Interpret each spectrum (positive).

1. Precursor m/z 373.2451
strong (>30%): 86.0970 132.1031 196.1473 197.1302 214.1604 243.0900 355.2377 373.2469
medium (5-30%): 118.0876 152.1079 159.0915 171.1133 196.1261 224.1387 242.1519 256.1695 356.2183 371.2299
Tentative composition C17H33N4O5+. This scan alone may not settle the call. (p = 0.80). RT = 145 s.
Annotated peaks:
  m/z 86.0970 C5H12N+
  m/z 118.0876 C5H12NO2+
  m/z 132.1031 C6H14NO2+
  m/z 152.1079 C9H14NO+
  m/z 159.0915 C10H11N2+
  m/z 171.1133 C8H15N2O2+
  m/z 214.1604 C15H20N+
  m/z 224.1387 C11H18N3O2+
  m/z 355.2377 C17H31N4O4+ (loss of H2O)
  m/z 356.2183 C17H30N3O5+ (loss of NH3)
  m/z 373.2469 precursor
Structure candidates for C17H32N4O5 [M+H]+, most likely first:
  0.04 Leu-Gln-Leu, CC(C)CC(N)C(=O)NC(CCC(N)=O)C(=O)NC(CC(C)C)C(=O)O
  0.03 Gln-Ile-Ile, CCC(C)C(NC(=O)C(NC(=O)C(N)CCC(N)=O)C(C)CC)C(=O)O
  0.03 Gln-Ile-Leu, CCC(C)C(NC(=O)C(N)CCC(N)=O)C(=O)NC(CC(C)C)C(=O)O
  0.90 other

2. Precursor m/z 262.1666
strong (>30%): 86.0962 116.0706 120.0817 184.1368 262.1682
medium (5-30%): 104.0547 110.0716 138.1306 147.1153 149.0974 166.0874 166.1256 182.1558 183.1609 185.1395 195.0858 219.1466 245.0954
Fragments with one fitting formula: 116.0706 C5H10NO2+, 86.0962 C5H12N+. Often a marker: 86.0962 (leucine or isoleucine immonium); isomers are possible. No formula scored well. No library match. RT = 133 s

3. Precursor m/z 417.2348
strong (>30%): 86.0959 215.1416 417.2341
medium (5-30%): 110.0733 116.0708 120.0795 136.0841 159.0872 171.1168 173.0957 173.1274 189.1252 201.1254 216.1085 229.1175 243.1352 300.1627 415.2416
C18H33N4O7+; most likely C18H32N4O7 as [M+H]+. No structure assigned. This scan alone may not settle the call. (p = 0.72). RT = 130 s.
Annotated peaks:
  m/z 86.0959 C5H12N+
  m/z 116.0708 C5H10NO2+
  m/z 120.0795 C8H10N+
  m/z 159.0872 C5H11N4O2+
  m/z 171.1168 C13H15+
  m/z 173.0957 C12H13O+
  m/z 173.1274 C8H17N2O2+
  m/z 229.1175 C10H17N2O4+
  m/z 417.2341 precursor

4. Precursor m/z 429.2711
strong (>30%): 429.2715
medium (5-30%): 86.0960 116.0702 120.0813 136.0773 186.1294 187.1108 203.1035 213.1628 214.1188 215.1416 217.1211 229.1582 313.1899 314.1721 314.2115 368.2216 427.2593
The ion is C20H37N4O6+. Likely class: Polypeptides. This scan alone may not settle the call. (p = 0.95). RT = 136 s.
Annotated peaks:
  m/z 86.0960 C5H12N+
  m/z 116.0702 C5H10NO2+
  m/z 120.0813 C8H10N+
  m/z 136.0773 C8H10NO+
  m/z 186.1294 C13H16N+
  m/z 187.1108 C13H15O+
  m/z 203.1035 C8H15N2O4+
  m/z 213.1628 C16H21+
  m/z 214.1188 C9H16N3O3+
  m/z 217.1211 C14H17O2+
  m/z 229.1582 C16H21O+
  m/z 368.2216 C18H30N3O5+ (loss of C2H7NO)
  m/z 429.2715 precursor

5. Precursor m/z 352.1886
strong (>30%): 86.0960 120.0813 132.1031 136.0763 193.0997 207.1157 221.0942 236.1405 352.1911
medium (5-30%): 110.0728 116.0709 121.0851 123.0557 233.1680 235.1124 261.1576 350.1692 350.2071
Tentative composition C17H26N3O5+. (p = 0.59). RT = 144 s.
Annotated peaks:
  m/z 86.0960 C5H12N+
  m/z 116.0709 C5H10NO2+
  m/z 120.0813 C8H10N+
  m/z 123.0557 C6H7N2O+
  m/z 132.1031 C6H14NO2+
  m/z 136.0763 C8H10NO+
  m/z 193.0997 C15H13+
  m/z 207.1157 C16H15+
  m/z 236.1405 C12H18N3O2+
  m/z 261.1576 C15H21N2O2+ (loss of C2H5NO3)

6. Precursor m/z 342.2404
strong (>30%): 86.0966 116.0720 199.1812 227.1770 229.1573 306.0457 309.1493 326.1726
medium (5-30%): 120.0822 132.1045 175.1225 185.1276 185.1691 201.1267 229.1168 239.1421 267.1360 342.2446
C17H32N3O4+; most likely C17H31N3O4 as [M+H]+. No structure assigned. This scan alone may not settle the call. (p = 0.77). RT = 141 s.
Annotated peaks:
  m/z 86.0966 C5H12N+
  m/z 116.0720 C5H10NO2+
  m/z 120.0822 C8H10N+
  m/z 175.1225 C11H15N2+
  m/z 185.1276 C9H17N2O2+
  m/z 199.1812 C11H23N2O+
  m/z 201.1267 C14H17O+
  m/z 227.1770 C12H23N2O2+
  m/z 229.1168 C10H17N2O4+
  m/z 229.1573 C16H21O+
Structure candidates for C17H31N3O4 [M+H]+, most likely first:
  0.14 Ile-Ile-Pro, CCC(C)C(N)C(=O)NC(C(=O)N1CCCC1C(=O)O)C(C)CC
  0.12 Leu-Ile-Pro, CCC(C)C(NC(=O)C(N)CC(C)C)C(=O)N1CCCC1C(=O)O
  0.12 Ile-Leu-Pro, CCC(C)C(N)C(=O)NC(CC(C)C)C(=O)N1CCCC1C(=O)O
  0.08 Leu-Leu-Pro, CC(C)CC(N)C(=O)NC(CC(C)C)C(=O)N1CCCC1C(=O)O
  0.54 other

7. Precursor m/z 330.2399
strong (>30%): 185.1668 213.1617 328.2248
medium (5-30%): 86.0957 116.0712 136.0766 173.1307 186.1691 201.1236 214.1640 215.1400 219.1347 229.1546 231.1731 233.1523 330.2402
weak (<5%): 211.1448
[M+H]+ of C16H31N3O4; a weak lead is Ile-Val-Val, CCC(C)C(N)C(=O)NC(C(=O)NC(C(=O)O)C(C)C)C(C)C or something close to it. (p = 0.51). RT = 140 s.
Annotated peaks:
  m/z 86.0957 C5H12N+
  m/z 116.0712 C5H10NO2+
  m/z 136.0766 C8H10NO+
  m/z 173.1307 C13H17+
  m/z 201.1236 C9H17N2O3+
  m/z 211.1448 C11H19N2O2+
  m/z 213.1617 C11H21N2O2+
  m/z 215.1400 C10H19N2O3+
  m/z 219.1347 C9H19N2O4+
  m/z 229.1546 C11H21N2O3+
  m/z 233.1523 C15H21O2+ (loss of CH11N3O2)
  m/z 330.2402 precursor
Structure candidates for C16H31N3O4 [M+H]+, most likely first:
  0.08 Ile-Val-Val, CCC(C)C(N)C(=O)NC(C(=O)NC(C(=O)O)C(C)C)C(C)C
  0.06 Leu-Val-Val, CC(C)CC(N)C(=O)NC(C(=O)NC(C(=O)O)C(C)C)C(C)C
  0.86 other

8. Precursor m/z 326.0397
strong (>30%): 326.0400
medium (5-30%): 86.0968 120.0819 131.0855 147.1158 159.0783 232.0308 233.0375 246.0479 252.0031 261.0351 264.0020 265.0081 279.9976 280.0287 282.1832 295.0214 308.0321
Tentative composition C11H12N5O3S2+. RT = 122 s

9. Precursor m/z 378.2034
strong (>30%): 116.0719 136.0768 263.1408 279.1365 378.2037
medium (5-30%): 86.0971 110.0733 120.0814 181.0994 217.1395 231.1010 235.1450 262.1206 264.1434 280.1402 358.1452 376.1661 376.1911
[M+H]+ of C19H27N3O5; a weak lead is Val-Tyr-Pro, CC(C)C(N)C(=O)NC(Cc1ccc(O)cc1)C(=O)N1CCCC1C(=O)O or something close to it. Likely class: Carboxylic acids and derivatives. (p = 0.50). RT = 125 s.
Annotated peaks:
  m/z 86.0971 C5H12N+
  m/z 116.0719 C5H10NO2+
  m/z 120.0814 C8H10N+
  m/z 136.0768 C8H10NO+
  m/z 181.0994 C14H13+
  m/z 231.1010 C14H15O3+
  m/z 235.1450 C13H19N2O2+
  m/z 263.1408 C14H19N2O3+
  m/z 378.2037 precursor
Structure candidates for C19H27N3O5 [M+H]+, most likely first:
  0.13 Val-Tyr-Pro, CC(C)C(N)C(=O)NC(Cc1ccc(O)cc1)C(=O)N1CCCC1C(=O)O
  0.04 Tyr-Val-Pro, CC(C)C(NC(=O)C(N)Cc1ccc(O)cc1)C(=O)N1CCCC1C(=O)O
  0.83 other

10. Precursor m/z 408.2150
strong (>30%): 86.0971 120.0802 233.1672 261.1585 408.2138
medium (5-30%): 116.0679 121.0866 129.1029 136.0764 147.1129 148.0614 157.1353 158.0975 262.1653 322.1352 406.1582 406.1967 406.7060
Tentative composition C20H30N3O6+. The call may need more than this one scan. (p = 0.60). RT = 142 s.
Annotated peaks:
  m/z 86.0971 C5H12N+
  m/z 120.0802 C8H10N+
  m/z 121.0866 C5H13O3+
  m/z 129.1029 C6H13N2O+
  m/z 136.0764 C8H10NO+
  m/z 147.1129 C6H15N2O2+
  m/z 148.0614 C5H10NO4+
  m/z 158.0975 C11H12N+
  m/z 233.1672 C14H21N2O+
  m/z 261.1585 C15H21N2O2+
  m/z 262.1653 C12H24NO5+
  m/z 408.2138 precursor
Structure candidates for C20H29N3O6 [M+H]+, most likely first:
  0.11 CC(C)CC(NC(=O)CCC(N)C(=O)O)C(=O)NC(Cc1ccccc1)C(=O)O (in silico)
  0.07 CCC(C)C(NC(=O)CCC(N)C(=O)O)C(=O)NC(Cc1ccccc1)C(=O)O
  0.82 other

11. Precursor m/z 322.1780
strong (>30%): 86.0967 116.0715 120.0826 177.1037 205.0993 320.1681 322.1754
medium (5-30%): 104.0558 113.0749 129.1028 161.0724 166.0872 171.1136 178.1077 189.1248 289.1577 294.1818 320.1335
Tentative composition C16H24N3O4+. RT = 144 s

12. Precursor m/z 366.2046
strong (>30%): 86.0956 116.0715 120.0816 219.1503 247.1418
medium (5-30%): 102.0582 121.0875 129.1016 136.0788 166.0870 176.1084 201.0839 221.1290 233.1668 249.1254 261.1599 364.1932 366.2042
Tentative composition C18H28N3O5+. (p = 0.58). RT = 128 s.
Annotated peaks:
  m/z 86.0956 C5H12N+
  m/z 116.0715 C5H10NO2+
  m/z 120.0816 C8H10N+
  m/z 129.1016 C6H13N2O+
  m/z 166.0870 C9H12NO2+
  m/z 176.1084 C11H14NO+
  m/z 219.1503 C13H19N2O+
  m/z 221.1290 C12H17N2O2+
  m/z 233.1668 C14H21N2O+
  m/z 261.1599 C15H21N2O2+
  m/z 366.2042 precursor
Structure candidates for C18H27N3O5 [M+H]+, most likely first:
  0.14 Leu-Ser-Phe, CC(C)CC(N)C(=O)NC(CO)C(=O)NC(Cc1ccccc1)C(=O)O
  0.07 Ser-Leu-Phe, CC(C)CC(NC(=O)C(N)CO)C(=O)NC(Cc1ccccc1)C(=O)O
  0.07 Leu-Phe-Ser, CC(C)CC(N)C(=O)NC(Cc1ccccc1)C(=O)NC(CO)C(=O)O
  0.05 Phe-Leu-Ser, CC(C)CC(NC(=O)C(N)Cc1ccccc1)C(=O)NC(CO)C(=O)O
  0.04 Phe-Ile-Ser, CCC(C)C(NC(=O)C(N)Cc1ccccc1)C(=O)NC(CO)C(=O)O
  0.63 other

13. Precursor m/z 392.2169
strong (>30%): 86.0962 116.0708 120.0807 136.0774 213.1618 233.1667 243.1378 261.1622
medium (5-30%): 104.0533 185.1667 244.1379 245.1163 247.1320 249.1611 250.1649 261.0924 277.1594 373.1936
C20H30N3O5+; most likely C20H29N3O5 as [M+H]+. No structure assigned. This scan alone may not settle the call. (p = 0.72). RT = 139 s.
Annotated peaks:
  m/z 86.0962 C5H12N+
  m/z 116.0708 C5H10NO2+
  m/z 120.0807 C8H10N+
  m/z 185.1667 C10H21N2O+
  m/z 233.1667 C14H21N2O+
  m/z 243.1378 C16H19O2+
  m/z 245.1163 C15H17O3+
  m/z 247.1320 C15H19O3+
  m/z 250.1649 C11H24NO5+
  m/z 261.1622 C15H21N2O2+
Structure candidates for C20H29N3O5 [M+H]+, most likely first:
  0.06 Tyr-Pro-Ile, CCC(C)C(NC(=O)C1CCCN1C(=O)C(N)Cc1ccc(O)cc1)C(=O)O
  0.05 Tyr-Pro-Leu, CC(C)CC(NC(=O)C1CCCN1C(=O)C(N)Cc1ccc(O)cc1)C(=O)O
  0.89 other

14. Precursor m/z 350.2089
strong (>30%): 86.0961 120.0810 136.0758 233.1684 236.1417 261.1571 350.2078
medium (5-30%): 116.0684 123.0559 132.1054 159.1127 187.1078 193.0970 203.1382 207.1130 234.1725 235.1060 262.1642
C18H28N3O4+; most likely C18H27N3O4 as [M+H]+. No structure assigned. Likely class: Polypeptides. This scan alone may not settle the call. (p = 0.87). RT = 146 s.
Annotated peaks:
  m/z 86.0961 C5H12N+
  m/z 120.0810 C8H10N+
  m/z 123.0559 C6H7N2O+
  m/z 136.0758 C8H10NO+
  m/z 159.1127 C7H15N2O2+
  m/z 187.1078 C8H15N2O3+
  m/z 193.0970 C10H13N2O2+
  m/z 203.1382 C9H19N2O3+
  m/z 207.1130 C11H15N2O2+
  m/z 235.1060 C12H15N2O3+
  m/z 261.1571 C15H21N2O2+ (loss of C3H7NO2)
  m/z 350.2078 precursor
Structure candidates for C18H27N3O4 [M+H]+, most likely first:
  0.05 Phe-Ile-Ala, CCC(C)C(NC(=O)C(N)Cc1ccccc1)C(=O)NC(C)C(=O)O
  0.05 Leu-Phe-Ala, CC(C)CC(N)C(=O)NC(Cc1ccccc1)C(=O)NC(C)C(=O)O
  0.03 Ile-Phe-Ala, CCC(C)C(N)C(=O)NC(Cc1ccccc1)C(=O)NC(C)C(=O)O
  0.87 other

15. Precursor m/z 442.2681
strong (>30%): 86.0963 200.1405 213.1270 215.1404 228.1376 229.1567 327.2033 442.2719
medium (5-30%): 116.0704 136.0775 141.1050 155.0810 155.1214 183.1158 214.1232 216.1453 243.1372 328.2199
C20H36N5O6+; most likely C20H35N5O6 as [M+H]+. No structure assigned. This scan alone may not settle the call. (p = 0.75). RT = 151 s.
Annotated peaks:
  m/z 86.0963 C5H12N+
  m/z 116.0704 C5H10NO2+
  m/z 155.0810 C7H11N2O2+
  m/z 183.1158 C14H15+
  m/z 213.1270 C15H17O+
  m/z 214.1232 C14H16NO+
  m/z 215.1404 C10H19N2O3+
  m/z 228.1376 C15H18NO+
  m/z 243.1372 C16H19O2+
  m/z 327.2033 C15H27N4O4+
Structure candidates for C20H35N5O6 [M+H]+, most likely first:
  0.08 CCC(C)C(NC(=O)C1CCCN1C(=O)C(NC(=O)C(N)CC(N)=O)C(C)C)C(=O)O (in silico)
  0.05 CC(C)CC(NC(=O)C1CCCN1C(=O)C(NC(=O)C(N)CC(N)=O)C(C)C)C(=O)O (in silico)
  0.87 other

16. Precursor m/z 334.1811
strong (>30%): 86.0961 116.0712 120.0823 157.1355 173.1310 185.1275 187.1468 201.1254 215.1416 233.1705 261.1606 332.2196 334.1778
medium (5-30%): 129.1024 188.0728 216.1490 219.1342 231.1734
Tentative composition C14H28N3O4S+. This scan alone may not settle the call. (p = 0.51). RT = 137 s.
Annotated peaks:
  m/z 86.0961 C5H12N+
  m/z 116.0712 C5H10NO2+
  m/z 120.0823 C8H10N+
  m/z 129.1024 C6H13N2O+
  m/z 173.1310 C13H17+
  m/z 185.1275 C9H17N2O2+
  m/z 188.0728 C8H14NO2S+
  m/z 216.1490 C13H18N3+
  m/z 219.1342 C9H19N2O4+
  m/z 233.1705 C11H25N2OS+
  m/z 261.1606 C12H25N2O2S+ (loss of C2H3NO2)
  m/z 334.1778 precursor

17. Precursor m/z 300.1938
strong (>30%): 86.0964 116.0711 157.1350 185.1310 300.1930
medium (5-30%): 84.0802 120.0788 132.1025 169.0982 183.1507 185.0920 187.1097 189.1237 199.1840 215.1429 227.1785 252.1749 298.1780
C14H26N3O4+; most likely C14H25N3O4 as [M+H]+. No structure assigned. (p = 0.90). RT = 124 s.
Annotated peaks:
  m/z 84.0802 C5H10N+
  m/z 86.0964 C5H12N+
  m/z 116.0711 C5H10NO2+
  m/z 132.1025 C6H14NO2+
  m/z 157.1350 C8H17N2O+
  m/z 169.0982 C8H13N2O2+
  m/z 183.1507 C10H19N2O+
  m/z 185.0920 C8H13N2O3+
  m/z 189.1237 C8H17N2O3+
  m/z 300.1930 precursor

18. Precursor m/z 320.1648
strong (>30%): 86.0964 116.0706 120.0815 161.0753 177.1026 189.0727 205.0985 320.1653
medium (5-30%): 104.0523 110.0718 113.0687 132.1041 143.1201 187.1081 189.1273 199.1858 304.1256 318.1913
C13H26N3O4S+; most likely C13H25N3O4S as [M+H]+. No structure assigned. This scan alone may not settle the call. (p = 0.90). RT = 143 s.
Annotated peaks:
  m/z 86.0964 C5H12N+
  m/z 104.0523 C4H10NS+
  m/z 110.0718 C5H8N3+
  m/z 116.0706 C5H10NO2+
  m/z 120.0815 C8H10N+
  m/z 161.0753 C6H13N2OS+
  m/z 177.1026 C10H13N2O+
  m/z 187.1081 C8H15N2O3+
  m/z 189.0727 C12H13S+
  m/z 320.1653 precursor

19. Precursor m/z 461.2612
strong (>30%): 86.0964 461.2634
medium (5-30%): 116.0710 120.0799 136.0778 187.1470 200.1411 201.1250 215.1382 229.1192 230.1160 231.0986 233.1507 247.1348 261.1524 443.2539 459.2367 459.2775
Tentative composition C20H37N4O8+. The call may need more than this one scan. (p = 0.66). RT = 145 s.
Annotated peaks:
  m/z 86.0964 C5H12N+
  m/z 116.0710 C5H10NO2+
  m/z 120.0799 C8H10N+
  m/z 187.1470 C14H19+
  m/z 201.1250 C9H17N2O3+
  m/z 215.1382 C10H19N2O3+
  m/z 229.1192 C10H17N2O4+
  m/z 231.0986 C9H15N2O5+
  m/z 233.1507 C10H21N2O4+
  m/z 443.2539 C20H35N4O7+ (loss of H2O)
  m/z 461.2634 precursor

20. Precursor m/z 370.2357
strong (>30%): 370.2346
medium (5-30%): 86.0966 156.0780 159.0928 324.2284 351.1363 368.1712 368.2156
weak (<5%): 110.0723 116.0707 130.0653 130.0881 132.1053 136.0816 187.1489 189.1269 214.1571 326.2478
Tentative composition C18H32N3O5+. This scan alone may not settle the call. (p = 0.74). RT = 147 s.
Annotated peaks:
  m/z 86.0966 C5H12N+
  m/z 116.0707 C5H10NO2+
  m/z 130.0653 C9H8N+
  m/z 159.0928 C10H11N2+
  m/z 187.1489 C14H19+
  m/z 189.1269 C13H17O+
  m/z 324.2284 C17H30N3O3+ (loss of CH2O2)
  m/z 370.2346 precursor

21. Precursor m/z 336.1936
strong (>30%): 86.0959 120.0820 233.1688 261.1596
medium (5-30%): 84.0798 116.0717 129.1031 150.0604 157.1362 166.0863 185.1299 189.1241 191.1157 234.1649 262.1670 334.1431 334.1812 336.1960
[M+H]+ of C17H25N3O4; a weak lead is Leu-Phe-Gly, CC(C)CC(N)C(=O)NC(Cc1ccccc1)C(=O)NCC(=O)O or something close to it. Likely class: Polypeptides. (p = 0.52). RT = 139 s.
Annotated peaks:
  m/z 84.0798 C5H10N+
  m/z 86.0959 C5H12N+
  m/z 116.0717 C5H10NO2+
  m/z 120.0820 C8H10N+
  m/z 129.1031 C6H13N2O+
  m/z 166.0863 C9H12NO2+
  m/z 185.1299 C9H17N2O2+
  m/z 189.1241 C8H17N2O3+
  m/z 261.1596 C15H21N2O2+ (loss of C2H5NO2)
Structure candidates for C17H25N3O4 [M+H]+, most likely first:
  0.38 Leu-Phe-Gly, CC(C)CC(N)C(=O)NC(Cc1ccccc1)C(=O)NCC(=O)O
  0.07 Ile-Phe-Gly, CCC(C)C(N)C(=O)NC(Cc1ccccc1)C(=O)NCC(=O)O
  0.55 other

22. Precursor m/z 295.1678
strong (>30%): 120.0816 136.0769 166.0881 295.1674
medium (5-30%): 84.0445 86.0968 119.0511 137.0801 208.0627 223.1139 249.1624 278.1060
[M+H]+ of C15H22N2O4; probably H-Tyr-Leu-OH, CC(C)CC(NC(=O)C(N)Cc1ccc(O)cc1)C(=O)O or a near isomer. Likely class: Carboxylic acids and derivatives. (p = 0.83). RT = 122 s.
Annotated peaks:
  m/z 84.0445 C4H6NO+
  m/z 86.0968 C5H12N+
  m/z 120.0816 C8H10N+
  m/z 136.0769 C8H10NO+
  m/z 295.1674 precursor
Structure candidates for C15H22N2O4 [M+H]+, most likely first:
  0.14 H-Tyr-Ile-OH, CCC(C)C(NC(=O)C(N)Cc1ccc(O)cc1)C(=O)O
  0.13 H-Tyr-Leu-OH, CC(C)CC(NC(=O)C(N)Cc1ccc(O)cc1)C(=O)O
  0.73 other

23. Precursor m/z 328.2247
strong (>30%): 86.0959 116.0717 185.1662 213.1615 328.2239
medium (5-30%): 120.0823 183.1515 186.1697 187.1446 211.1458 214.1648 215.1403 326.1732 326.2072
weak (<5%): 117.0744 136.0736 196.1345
[M+H]+ of C16H29N3O4; a weak lead is Ile-Val-Pro, CCC(C)C(N)C(=O)NC(C(=O)N1CCCC1C(=O)O)C(C)C or something close to it. Likely class: Carboxylic acids and derivatives. (p = 0.52). RT = 128 s.
Annotated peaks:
  m/z 86.0959 C5H12N+
  m/z 116.0717 C5H10NO2+
  m/z 120.0823 C8H10N+
  m/z 185.1662 C10H21N2O+
  m/z 187.1446 C9H19N2O2+
  m/z 196.1345 C11H18NO2+
  m/z 211.1458 C11H19N2O2+
  m/z 213.1615 C11H21N2O2+
  m/z 215.1403 C10H19N2O3+
  m/z 328.2239 precursor
Structure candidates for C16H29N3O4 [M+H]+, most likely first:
  0.29 Val-Leu-Pro, CC(C)CC(NC(=O)C(N)C(C)C)C(=O)N1CCCC1C(=O)O
  0.14 Val-Ile-Pro, CCC(C)C(NC(=O)C(N)C(C)C)C(=O)N1CCCC1C(=O)O
  0.06 Ile-Val-Pro, CCC(C)C(N)C(=O)NC(C(=O)N1CCCC1C(=O)O)C(C)C
  0.05 Leu-Val-Pro, CC(C)CC(N)C(=O)NC(C(=O)N1CCCC1C(=O)O)C(C)C
  0.46 other

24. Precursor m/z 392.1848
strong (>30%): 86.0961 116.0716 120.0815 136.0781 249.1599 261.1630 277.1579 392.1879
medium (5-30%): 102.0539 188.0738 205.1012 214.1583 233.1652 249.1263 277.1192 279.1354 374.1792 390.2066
Fragments with one fitting formula: 116.0716 C5H10NO2+, 102.0539 C4H8NO2+, 86.0961 C5H12N+. Often a marker: 86.0961 (leucine or isoleucine immonium); isomers are possible. No formula scored well. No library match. RT = 132 s

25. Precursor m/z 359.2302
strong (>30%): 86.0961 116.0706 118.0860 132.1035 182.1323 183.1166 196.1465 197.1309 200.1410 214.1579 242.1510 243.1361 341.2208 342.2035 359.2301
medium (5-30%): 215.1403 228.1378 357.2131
C16H31N4O5+; most likely C16H30N4O5 as [M+H]+. No structure assigned. This scan alone may not settle the call. (p = 0.91). RT = 131 s.
Annotated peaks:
  m/z 86.0961 C5H12N+
  m/z 116.0706 C5H10NO2+
  m/z 118.0860 C5H12NO2+
  m/z 132.1035 C6H14NO2+
  m/z 183.1166 C14H15+
  m/z 214.1579 C15H20N+
  m/z 215.1403 C10H19N2O3+
  m/z 228.1378 C15H18NO+
  m/z 242.1510 C11H20N3O3+
  m/z 341.2208 C16H29N4O4+ (loss of H2O)
  m/z 342.2035 C16H28N3O5+ (loss of NH3)
  m/z 359.2301 precursor

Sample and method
Organism or sample type: Mus musculus
MS platform: maXis
Antibiotics: none
Material: feces
Health: NASH, HCC, CD8KO
Method: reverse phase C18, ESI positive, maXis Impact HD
Treatment: high-fat diet
Genotype: Cd8a knockout
Time: 11 months
Extract: ethanol-water (9:1)
Strain: C57Bl/6
Study: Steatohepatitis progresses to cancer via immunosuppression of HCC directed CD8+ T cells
